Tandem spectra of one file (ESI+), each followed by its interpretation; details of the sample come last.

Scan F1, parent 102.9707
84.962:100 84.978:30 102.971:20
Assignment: Reads as inorganic or metal-containing ion. A better scan would help confirm this. Retention time: 96 s.

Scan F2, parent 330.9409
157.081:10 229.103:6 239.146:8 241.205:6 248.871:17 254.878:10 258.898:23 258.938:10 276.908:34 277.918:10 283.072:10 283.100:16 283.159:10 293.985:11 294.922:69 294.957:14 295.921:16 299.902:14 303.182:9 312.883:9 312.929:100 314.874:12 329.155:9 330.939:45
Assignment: Mass differences fit H2O to 312.929, CH5N to 299.902, 2 H2O to 294.922, 3 H2O to 276.908. No formula scored well. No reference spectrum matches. Retention time: 99 s.

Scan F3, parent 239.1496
87.044:4[C4H7O2+] 89.063:13 107.070:12[C4H11O3+] 133.086:44[C6H13O3+] 133.126:2 134.090:2 151.098:5[C6H15O4+ (loss of C4H8O2)] 174.993:4 177.115:14 180.959:3 195.131:6 196.136:2 198.959:2 200.949:3 211.953:1 216.054:2 216.121:4 220.946:2 221.136:4[C10H21O5+ (loss of H2O)] 221.930:4 223.115:3 223.156:3 223.204:3 223.949:4 230.998:4 234.061:3 236.863:2 239.149:100[C10H23O6+ (precursor)]
Assignment: [M+H]+ of C10H22O6; a weak lead is pentaethylene glycol, OCCOCCOCCOCCOCCO or something close to it. Retention time: 101 s.
Structure candidates for C10H22O6 [M+H]+, most likely first: pentaethylene glycol, OCCOCCOCCOCCOCCO, p=45%; something else, p=55%

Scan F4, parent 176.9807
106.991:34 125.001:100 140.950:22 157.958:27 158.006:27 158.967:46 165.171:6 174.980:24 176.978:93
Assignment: Likely calcium adduct ion: CaC3H4N3O2Na+. Retention time: 103 s.

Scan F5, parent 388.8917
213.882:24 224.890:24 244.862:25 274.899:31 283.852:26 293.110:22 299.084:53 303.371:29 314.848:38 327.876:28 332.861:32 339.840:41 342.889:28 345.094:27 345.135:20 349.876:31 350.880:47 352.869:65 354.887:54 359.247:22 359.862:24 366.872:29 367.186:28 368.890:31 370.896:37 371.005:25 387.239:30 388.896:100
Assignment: Mass differences fit 2 H2O to 352.869, CH2O2 to 342.889. No formula scored well. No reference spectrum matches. Retention time: 103 s.

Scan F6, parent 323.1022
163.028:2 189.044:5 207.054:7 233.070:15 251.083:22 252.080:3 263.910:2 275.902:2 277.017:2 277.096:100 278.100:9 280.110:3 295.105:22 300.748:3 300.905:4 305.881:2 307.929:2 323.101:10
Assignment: Mass differences fit CH2O2 to 277.096. Formula candidates: C18H15N2O4+ (score 0.86, explains 61%). Top candidate: [M+H]+ of C18H14N2O4. Under C18H15N2O4+: peaks explained: 295.105 C17H15N2O3+, 277.096 C17H13N2O2+, 251.083 C15H11N2O2+, 233.070 C15H9N2O+, 207.054 C13H7N2O+. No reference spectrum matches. Retention time: 106 s.

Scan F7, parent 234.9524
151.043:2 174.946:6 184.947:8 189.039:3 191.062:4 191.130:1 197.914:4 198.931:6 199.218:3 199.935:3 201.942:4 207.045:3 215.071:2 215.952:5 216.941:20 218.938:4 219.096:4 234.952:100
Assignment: Reads as inorganic or metal-containing ion. A better scan would help confirm this. Retention time: 106 s.

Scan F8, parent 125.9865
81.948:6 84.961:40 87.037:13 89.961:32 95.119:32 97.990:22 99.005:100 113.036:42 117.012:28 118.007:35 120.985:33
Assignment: Ion formula probably C3H6Cl2N+. A better scan would help confirm this. Much of the strong signal is not assigned to this ion. Retention time: 108 s.

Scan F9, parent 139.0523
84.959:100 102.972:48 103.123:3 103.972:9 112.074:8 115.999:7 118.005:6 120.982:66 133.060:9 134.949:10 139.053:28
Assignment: Reads as inorganic or metal-containing ion. Retention time: 109 s.

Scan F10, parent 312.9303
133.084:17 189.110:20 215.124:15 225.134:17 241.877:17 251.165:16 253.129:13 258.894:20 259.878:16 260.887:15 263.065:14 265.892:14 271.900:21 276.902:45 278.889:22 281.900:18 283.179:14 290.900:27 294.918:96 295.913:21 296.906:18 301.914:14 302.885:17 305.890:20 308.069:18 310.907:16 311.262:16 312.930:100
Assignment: Reads as inorganic or metal-containing ion. A better scan would help confirm this. Retention time: 111 s.

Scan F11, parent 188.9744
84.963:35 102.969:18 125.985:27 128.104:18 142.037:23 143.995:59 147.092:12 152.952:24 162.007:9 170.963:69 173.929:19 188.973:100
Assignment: Reads as inorganic or metal-containing ion. A better scan would help confirm this. Retention time: 113 s.

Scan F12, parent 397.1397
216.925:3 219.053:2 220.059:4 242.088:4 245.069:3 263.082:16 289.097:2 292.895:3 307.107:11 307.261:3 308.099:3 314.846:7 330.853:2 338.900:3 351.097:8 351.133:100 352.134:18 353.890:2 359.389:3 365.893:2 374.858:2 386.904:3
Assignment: Mass differences fit CH2O2 to 351.133. Formula candidates: C21H21N2O6+ (score 0.78, explains 66%). Top candidate: [M+H]+ of C21H20N2O6. Under C21H21N2O6+: fragments: 351.133 C20H19N2O4+, 351.097 C19H15N2O5+, 307.107 C18H15N2O3+, 263.082 C16H11N2O2+, 220.059 C11H10NO4+. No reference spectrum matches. Retention time: 114 s.

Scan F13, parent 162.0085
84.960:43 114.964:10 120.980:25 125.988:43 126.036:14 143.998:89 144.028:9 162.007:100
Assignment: Reads as inorganic or metal-containing ion. Retention time: 116 s.

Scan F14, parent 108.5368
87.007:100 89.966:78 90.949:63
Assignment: Reads as inorganic or metal-containing ion. A better scan would help confirm this. Retention time: 117 s.

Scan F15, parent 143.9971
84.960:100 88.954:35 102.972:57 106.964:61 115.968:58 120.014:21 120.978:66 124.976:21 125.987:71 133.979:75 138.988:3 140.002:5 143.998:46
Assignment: Reads as inorganic or metal-containing ion. Retention time: 117 s.

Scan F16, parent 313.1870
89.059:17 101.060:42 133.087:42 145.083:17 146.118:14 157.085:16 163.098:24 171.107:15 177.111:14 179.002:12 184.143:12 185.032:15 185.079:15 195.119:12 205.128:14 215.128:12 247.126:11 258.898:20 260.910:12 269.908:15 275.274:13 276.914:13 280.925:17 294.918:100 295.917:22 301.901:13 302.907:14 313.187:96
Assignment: Composition C13H29O8+; not identified further. A better scan would help confirm this. Much of the strong signal is not assigned to this ion. Retention time: 117 s.

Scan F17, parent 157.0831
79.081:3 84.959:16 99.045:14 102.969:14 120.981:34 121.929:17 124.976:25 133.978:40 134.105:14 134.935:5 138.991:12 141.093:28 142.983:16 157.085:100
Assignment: Ion formula probably C6H14NaO3+. A better scan would help confirm this. Much of the strong signal is not assigned to this ion. Retention time: 118 s.

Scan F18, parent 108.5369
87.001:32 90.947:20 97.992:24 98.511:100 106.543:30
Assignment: Reads as inorganic or metal-containing ion. A better scan would help confirm this. Retention time: 118 s.

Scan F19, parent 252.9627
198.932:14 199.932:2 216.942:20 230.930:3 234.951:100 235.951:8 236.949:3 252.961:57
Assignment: Reads as inorganic or metal-containing ion. Retention time: 119 s.

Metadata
Organism or sample type: Homo sapiens
MS platform: maXis
This injection: extract: ethanol-water 1:1; method: C18 reverse phase, ESI positive, maXis; clinical group: healthy; material: facial skin swab
Project: Shiseido skin samples
Accession: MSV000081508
